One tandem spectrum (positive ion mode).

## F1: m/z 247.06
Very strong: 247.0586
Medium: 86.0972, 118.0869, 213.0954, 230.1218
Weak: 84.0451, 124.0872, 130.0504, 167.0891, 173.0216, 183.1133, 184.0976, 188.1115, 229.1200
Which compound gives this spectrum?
By mass alone: 130.0504 C5H8NO3+, 118.0869 C5H12NO2+, 84.0451 C4H6NO+. Often a marker: 84.0451 (glutamate or glutamine fragment); isomers are possible. No formula scored well. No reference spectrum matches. Retention time: 1.0 min.

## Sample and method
Sample origin: Homo sapiens
Instrument: Q Exactive
Material: feces
Method: Q Exactive
Study: AMG SeedGrant
Keywords: fecal, American gut, uk gut
Accession: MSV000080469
